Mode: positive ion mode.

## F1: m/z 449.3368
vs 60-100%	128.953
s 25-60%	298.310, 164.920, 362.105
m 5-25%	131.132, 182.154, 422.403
Tentative composition C26H45N2O4+. This scan alone may not settle the call. Retention 813 s.

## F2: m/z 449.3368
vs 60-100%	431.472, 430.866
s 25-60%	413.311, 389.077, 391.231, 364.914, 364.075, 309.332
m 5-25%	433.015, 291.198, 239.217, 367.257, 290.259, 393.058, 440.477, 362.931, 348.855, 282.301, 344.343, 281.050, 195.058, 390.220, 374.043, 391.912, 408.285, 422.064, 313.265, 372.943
Tentative composition C26H45N2O4+. This scan alone may not settle the call. Some main peaks are unassigned, so the spectrum may be mixed. Retention 814 s.

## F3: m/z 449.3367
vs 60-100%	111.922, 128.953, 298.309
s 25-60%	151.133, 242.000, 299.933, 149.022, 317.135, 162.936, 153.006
Tentative composition C26H45N2O4+. This scan alone may not settle the call. Retention 826 s.

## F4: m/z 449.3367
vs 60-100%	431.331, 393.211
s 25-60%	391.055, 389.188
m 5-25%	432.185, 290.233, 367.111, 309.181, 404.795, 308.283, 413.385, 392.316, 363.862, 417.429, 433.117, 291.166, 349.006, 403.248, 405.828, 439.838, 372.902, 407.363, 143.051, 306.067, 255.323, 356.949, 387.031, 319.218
Tentative composition C26H45N2O4+. This scan alone may not settle the call. Some main peaks are unassigned, so the spectrum may be mixed. Retention 827 s.

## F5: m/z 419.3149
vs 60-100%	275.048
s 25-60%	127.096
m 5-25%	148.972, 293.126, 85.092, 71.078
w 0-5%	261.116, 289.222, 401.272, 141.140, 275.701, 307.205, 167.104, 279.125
Tentative composition C26H43O4+. This scan alone may not settle the call. Some main peaks are unassigned, so the spectrum may be mixed. Retention 828 s.

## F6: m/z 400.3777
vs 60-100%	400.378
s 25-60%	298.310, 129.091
Tentative composition C24H50NO3+. (p = 0.74). Retention 832 s.
Peaks:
- m/z 129.091 C7H13O2+
- m/z 298.310 C19H40NO+
- m/z 400.378 C24H50NO3+ precursor

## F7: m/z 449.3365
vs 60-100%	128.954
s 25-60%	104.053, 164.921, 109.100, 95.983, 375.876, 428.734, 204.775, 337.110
Tentative composition C26H45N2O4+. This scan alone may not settle the call. Retention 835 s.

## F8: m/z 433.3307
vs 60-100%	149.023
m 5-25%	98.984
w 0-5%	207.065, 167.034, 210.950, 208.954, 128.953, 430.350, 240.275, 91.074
Ion C27H45O4+, likely [M+H]+ of C27H44O4; structure open. Likely class: Benzene and substituted derivatives. (p = 0.75). Retention 847 s.
Peaks:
- m/z 149.023 C8H5O3+
- m/z 207.065 C11H11O4+
Chance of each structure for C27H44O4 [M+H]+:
- 2-O-decyl 1-O-nonyl benzene-1,2-dicarboxylate, CCCCCCCCCCOC(=O)c1ccccc1C(=O)OCCCCCCCCC 0.10
- none of these 0.90

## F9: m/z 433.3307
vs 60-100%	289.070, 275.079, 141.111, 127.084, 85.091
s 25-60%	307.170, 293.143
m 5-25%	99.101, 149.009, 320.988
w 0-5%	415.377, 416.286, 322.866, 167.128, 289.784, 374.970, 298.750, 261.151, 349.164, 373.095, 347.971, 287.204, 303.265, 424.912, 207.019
Tentative composition C27H45O4+. This scan alone may not settle the call. Some main peaks are unassigned, so the spectrum may be mixed. Retention 848 s.

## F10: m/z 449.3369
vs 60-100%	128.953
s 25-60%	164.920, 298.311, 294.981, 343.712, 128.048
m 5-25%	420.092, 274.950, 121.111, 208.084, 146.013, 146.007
Tentative composition C26H45N2O4+. This scan alone may not settle the call. Retention 849 s.

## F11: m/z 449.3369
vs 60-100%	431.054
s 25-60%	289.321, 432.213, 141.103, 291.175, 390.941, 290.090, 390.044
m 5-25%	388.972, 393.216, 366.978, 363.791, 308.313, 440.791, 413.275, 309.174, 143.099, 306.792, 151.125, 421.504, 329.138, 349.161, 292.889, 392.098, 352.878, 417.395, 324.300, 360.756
Tentative composition C26H45N2O4+. This scan alone may not settle the call. Some main peaks are unassigned, so the spectrum may be mixed. Retention 850 s.

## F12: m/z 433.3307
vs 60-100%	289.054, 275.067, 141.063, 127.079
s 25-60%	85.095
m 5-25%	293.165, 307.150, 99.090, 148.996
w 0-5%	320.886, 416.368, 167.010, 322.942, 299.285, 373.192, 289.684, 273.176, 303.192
Tentative composition C27H45O4+. This scan alone may not settle the call. Some main peaks are unassigned, so the spectrum may be mixed. Retention 859 s.

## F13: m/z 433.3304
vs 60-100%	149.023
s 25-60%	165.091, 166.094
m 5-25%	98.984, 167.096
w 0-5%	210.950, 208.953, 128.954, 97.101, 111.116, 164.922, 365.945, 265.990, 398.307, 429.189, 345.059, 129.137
Tentative composition C27H45O4+. (p = 0.58). Retention 876 s.
Peaks:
- m/z 149.023 C8H5O3+
- m/z 165.091 C10H13O2+
Chance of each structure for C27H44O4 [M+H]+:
- 2-O-decyl 1-O-nonyl benzene-1,2-dicarboxylate, CCCCCCCCCCOC(=O)c1ccccc1C(=O)OCCCCCCCCC 0.16
- none of these 0.84

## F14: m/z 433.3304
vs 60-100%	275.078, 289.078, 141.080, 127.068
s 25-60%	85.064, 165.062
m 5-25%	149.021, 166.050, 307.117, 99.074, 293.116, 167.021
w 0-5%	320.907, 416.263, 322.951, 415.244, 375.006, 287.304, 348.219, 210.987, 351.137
Tentative composition C27H45O4+. This scan alone may not settle the call. Some main peaks are unassigned, so the spectrum may be mixed. Retention 877 s.

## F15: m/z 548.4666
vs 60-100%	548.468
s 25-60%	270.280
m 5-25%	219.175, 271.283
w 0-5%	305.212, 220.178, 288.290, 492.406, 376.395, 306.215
Ranked ion formulas (unconfirmed): C34H62NO4+ (77% of fragment height). Under C34H62NO4+: main product ions: 305.212 C19H29O3+, 270.280 C17H36NO+, 219.175 C15H23O+. Retention 877 s.

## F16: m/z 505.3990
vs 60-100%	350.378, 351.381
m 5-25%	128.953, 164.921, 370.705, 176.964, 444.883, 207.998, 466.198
Tentative composition C30H53N2O4+. This scan alone may not settle the call. Retention 884 s.

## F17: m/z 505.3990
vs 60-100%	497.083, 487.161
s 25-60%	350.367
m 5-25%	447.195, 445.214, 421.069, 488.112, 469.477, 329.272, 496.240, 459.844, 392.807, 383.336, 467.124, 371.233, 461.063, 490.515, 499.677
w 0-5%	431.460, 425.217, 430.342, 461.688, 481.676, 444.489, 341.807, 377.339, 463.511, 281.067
Tentative composition C30H53N2O4+. This scan alone may not settle the call. Some main peaks are unassigned, so the spectrum may be mixed. Retention 885 s.

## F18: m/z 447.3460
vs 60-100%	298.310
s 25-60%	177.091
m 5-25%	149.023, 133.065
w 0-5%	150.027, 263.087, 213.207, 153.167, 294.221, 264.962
Tentative composition C28H47O4+. This scan alone may not settle the call. Retention 885 s.

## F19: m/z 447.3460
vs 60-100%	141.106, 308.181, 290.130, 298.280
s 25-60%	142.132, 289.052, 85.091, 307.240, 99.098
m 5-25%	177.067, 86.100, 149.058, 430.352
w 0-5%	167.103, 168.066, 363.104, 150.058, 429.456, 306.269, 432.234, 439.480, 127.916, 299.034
Tentative composition C28H47O4+. This scan alone may not settle the call. Some main peaks are unassigned, so the spectrum may be mixed. Retention 886 s.

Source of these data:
Organism or sample type: Homo sapiens
Study design: Plasma lipidomics of two patient cohorts sampled before and one hour after an intervention: exercise treadmill testing or a planned myocardial infarction. Each patient serves as their own control.
Run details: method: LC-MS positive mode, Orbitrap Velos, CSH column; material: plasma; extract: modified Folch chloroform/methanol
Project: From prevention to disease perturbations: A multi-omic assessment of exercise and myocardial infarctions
